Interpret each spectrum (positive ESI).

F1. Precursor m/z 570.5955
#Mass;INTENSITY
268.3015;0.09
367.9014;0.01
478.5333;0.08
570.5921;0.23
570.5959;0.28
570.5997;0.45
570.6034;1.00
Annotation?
Ion C40H76N+, likely [M]+ of C40H76N; structure open. Confidence 0.72.
Fragment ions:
- 268.3015 C18H38N+
- 478.5333 C33H68N+ (C7H8 lost)
- 570.5921 C40H76N+ precursor
- 570.5959 C40H76N+ precursor
- 570.5997 C40H76N+ precursor
- 570.6034 C40H76N+ precursor
Ranked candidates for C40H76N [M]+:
- benzyl-dihexadecyl-methylazanium, CCCCCCCCCCCCCCCC[N+](C)(CCCCCCCCCCCCCCCC)Cc1ccccc1 (0.34)
- none of these (0.66)

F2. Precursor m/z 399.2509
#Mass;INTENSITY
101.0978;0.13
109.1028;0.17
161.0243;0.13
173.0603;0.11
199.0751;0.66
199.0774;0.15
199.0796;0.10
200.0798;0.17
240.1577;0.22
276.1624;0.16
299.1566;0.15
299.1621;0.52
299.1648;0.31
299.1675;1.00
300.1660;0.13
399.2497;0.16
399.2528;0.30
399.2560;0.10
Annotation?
Ion formula C18H40O7P+; adduct and structure open.

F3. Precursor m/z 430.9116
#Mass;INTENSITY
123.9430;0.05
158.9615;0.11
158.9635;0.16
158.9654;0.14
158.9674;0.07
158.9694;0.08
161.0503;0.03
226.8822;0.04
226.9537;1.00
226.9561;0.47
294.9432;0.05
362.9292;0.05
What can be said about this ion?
Likely inorganic or metal-containing ion. Confidence 0.80.

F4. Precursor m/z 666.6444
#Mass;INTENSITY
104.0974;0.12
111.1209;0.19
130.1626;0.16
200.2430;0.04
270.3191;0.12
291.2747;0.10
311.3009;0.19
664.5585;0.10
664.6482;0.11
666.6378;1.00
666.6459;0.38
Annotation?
Best ion formula, uncertain: C42H84NO4+. A better scan would help confirm this.

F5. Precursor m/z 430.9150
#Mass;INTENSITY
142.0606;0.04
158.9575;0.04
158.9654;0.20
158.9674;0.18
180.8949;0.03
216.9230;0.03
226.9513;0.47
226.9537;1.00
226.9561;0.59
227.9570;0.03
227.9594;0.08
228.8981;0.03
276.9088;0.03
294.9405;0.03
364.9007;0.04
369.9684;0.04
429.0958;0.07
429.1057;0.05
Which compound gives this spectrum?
Likely inorganic or metal-containing ion. Confidence 0.65.

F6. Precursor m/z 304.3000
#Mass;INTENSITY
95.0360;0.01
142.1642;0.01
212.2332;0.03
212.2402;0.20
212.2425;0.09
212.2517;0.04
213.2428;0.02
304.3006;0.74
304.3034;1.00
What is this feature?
Best ion formula, uncertain: C21H38N+. A better scan would help confirm this.

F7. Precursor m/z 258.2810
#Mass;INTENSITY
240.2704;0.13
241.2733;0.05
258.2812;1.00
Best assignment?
Best ion formula, uncertain: C16H36NO+. A better scan would help confirm this. Confidence 0.82.
Fragment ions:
- 240.2704 C16H34N+ (H2O lost)
- 258.2812 C16H36NO+ precursor
Ranked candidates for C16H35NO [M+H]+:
- 16-aminohexadecan-1-ol, NCCCCCCCCCCCCCCCCO (0.06)
- 1-(tridecylamino)propan-2-ol, CCCCCCCCCCCCCNCC(C)O (0.04)
- none of these (0.90)

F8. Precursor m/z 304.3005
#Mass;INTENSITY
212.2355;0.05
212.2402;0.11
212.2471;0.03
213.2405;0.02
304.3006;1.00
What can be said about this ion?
Best ion formula, uncertain: C21H38N+.

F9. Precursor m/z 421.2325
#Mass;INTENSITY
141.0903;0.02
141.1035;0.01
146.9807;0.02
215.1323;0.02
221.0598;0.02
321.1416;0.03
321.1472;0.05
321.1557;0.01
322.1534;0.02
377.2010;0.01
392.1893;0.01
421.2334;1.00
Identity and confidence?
Best ion formula, uncertain: C18H39NaO7P+.

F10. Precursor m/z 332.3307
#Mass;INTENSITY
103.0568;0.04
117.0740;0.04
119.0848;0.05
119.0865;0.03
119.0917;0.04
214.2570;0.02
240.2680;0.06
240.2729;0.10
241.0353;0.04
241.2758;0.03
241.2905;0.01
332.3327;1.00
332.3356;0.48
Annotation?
Best ion formula, uncertain: C23H42N+. A better scan would help confirm this.

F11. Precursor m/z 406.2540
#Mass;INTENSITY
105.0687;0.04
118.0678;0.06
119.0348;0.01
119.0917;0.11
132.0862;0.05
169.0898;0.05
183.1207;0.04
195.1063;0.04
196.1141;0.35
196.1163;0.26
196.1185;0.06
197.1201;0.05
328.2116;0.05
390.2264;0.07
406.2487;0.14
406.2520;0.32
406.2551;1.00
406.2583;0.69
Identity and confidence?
Best ion formula, uncertain: C30H32N+. A better scan would help confirm this.

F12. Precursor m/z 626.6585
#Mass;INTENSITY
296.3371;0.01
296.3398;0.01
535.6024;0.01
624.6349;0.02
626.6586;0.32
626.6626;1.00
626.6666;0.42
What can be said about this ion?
Best ion formula, uncertain: C44H84N+. A better scan would help confirm this.

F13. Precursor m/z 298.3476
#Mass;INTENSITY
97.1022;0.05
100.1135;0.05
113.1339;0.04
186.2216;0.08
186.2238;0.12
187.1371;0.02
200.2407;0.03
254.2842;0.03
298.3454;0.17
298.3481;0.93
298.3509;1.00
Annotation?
Best ion formula, uncertain: C20H44N+. A better scan would help confirm this. Confidence 0.85.
Fragment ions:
- 97.1022 C7H13+
- 100.1135 C6H14N+
- 113.1339 C8H17+
- 186.2216 C12H28N+
- 254.2842 C17H36N+ (C3H8 lost)
- 298.3454 C20H44N+ precursor
- 298.3481 C20H44N+ precursor

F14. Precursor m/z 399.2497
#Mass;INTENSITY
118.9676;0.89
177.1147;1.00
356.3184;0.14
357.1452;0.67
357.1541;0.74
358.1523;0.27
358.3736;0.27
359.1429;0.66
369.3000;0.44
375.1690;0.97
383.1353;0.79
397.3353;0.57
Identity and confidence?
Ion formula C18H40O7P+; adduct and structure open. A better scan would help confirm this.

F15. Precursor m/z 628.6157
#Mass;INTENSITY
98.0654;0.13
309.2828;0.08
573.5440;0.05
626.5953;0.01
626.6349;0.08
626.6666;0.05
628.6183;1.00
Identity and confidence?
Likely inorganic or metal-containing ion. Confidence 0.65.

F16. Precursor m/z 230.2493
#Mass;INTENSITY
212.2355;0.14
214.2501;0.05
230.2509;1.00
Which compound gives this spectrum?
Best ion formula, uncertain: C14H32NO+. A better scan would help confirm this.

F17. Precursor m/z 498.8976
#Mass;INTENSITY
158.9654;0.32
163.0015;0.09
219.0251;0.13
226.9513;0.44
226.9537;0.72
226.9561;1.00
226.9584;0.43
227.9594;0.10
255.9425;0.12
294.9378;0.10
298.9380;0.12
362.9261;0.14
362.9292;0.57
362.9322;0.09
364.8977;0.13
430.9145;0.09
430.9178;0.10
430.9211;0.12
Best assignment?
Likely inorganic or metal-containing ion. Confidence 0.65.

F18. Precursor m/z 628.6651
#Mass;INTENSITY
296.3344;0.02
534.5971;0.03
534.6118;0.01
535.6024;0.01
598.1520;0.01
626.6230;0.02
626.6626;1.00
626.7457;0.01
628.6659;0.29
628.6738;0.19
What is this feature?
Likely inorganic or metal-containing ion. Confidence 0.80.

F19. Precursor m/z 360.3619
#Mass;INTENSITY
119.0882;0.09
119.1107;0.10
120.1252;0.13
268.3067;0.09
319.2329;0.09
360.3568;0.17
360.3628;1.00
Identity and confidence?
Best ion formula, uncertain: C25H46N+. A better scan would help confirm this.

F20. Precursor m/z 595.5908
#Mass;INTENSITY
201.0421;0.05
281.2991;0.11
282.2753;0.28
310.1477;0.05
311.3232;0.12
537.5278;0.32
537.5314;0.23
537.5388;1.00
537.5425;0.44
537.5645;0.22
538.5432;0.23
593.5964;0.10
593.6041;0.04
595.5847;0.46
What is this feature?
Likely inorganic or metal-containing ion. Confidence 0.65.

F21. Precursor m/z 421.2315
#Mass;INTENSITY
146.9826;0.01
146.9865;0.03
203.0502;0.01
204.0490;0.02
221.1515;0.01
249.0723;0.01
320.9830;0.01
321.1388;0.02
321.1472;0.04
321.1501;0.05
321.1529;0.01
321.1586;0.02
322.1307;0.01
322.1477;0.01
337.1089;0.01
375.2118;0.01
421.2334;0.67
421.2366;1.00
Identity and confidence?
Ion formula C18H39NaO7P+; adduct and structure open. A better scan would help confirm this.

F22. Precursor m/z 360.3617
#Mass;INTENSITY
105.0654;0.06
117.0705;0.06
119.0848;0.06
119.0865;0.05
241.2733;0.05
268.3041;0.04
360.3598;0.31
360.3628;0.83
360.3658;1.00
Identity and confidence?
Best ion formula, uncertain: C25H46N+. Confidence 0.78.
Fragment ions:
- 117.0705 C9H9+
- 119.0848 C9H11+
- 119.0865 C9H11+
- 360.3598 C25H46N+ precursor
- 360.3628 C25H46N+ precursor
- 360.3658 C25H46N+ precursor
Ranked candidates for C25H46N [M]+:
- Cetalkonium, CCCCCCCCCCCCCCCC[N+](C)(C)Cc1ccccc1 (0.15)
- none of these (0.85)

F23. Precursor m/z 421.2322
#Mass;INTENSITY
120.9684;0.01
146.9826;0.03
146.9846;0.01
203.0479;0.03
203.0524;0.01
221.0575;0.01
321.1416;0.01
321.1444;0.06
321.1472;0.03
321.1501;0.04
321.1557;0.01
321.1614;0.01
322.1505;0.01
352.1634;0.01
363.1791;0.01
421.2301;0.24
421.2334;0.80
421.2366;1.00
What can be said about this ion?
[M+Na]+ of C18H39O7P; a weak lead is Tri(butoxyethyl)phosphate, CCCCOCCOP(=O)(OCCOCCCC)OCCOCCCC or something close to it. Class: Organic phosphoric acids and derivatives. Confidence 0.67.
Fragment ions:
- 120.9684 C2H2O4P+
- 146.9846 C4H4O4P+
- 321.1416 C12H27NaO6P+
- 321.1444 C12H27NaO6P+
- 421.2301 C18H39NaO7P+ precursor
- 421.2334 C18H39NaO7P+ precursor
- 421.2366 C18H39NaO7P+ precursor
Ranked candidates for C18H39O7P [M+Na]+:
- Tri(butoxyethyl)phosphate, CCCCOCCOP(=O)(OCCOCCCC)OCCOCCCC (0.52)
- tris[1-(2-methylpropoxy)ethyl] phosphate, CC(C)COC(C)OP(=O)(OC(C)OCC(C)C)OC(C)OCC(C)C (0.04)
- none of these (0.44)

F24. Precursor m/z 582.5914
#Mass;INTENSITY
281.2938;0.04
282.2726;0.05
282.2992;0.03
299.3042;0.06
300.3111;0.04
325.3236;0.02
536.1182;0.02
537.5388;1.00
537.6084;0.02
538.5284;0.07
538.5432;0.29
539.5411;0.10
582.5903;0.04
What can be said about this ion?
Likely inorganic or metal-containing ion. Confidence 0.65.

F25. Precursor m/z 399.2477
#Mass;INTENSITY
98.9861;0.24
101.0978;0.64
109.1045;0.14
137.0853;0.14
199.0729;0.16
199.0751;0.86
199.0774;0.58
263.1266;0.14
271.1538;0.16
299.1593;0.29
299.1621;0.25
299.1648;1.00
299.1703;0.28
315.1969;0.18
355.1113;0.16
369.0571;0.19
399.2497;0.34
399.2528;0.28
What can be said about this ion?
Ion formula C18H40O7P+; adduct and structure open. A better scan would help confirm this. Much of the strong signal is not assigned to this ion.

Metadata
Acquired on: timsTOF fleX
Run type: blank
Method: timsTOF fleX
Project: TIMSCONVERT Raw Data LC-TIMS-MS/MS MALDI-TIMS-qTOF-DD MAALDI-TIMS-qTOF-IMS
MassIVE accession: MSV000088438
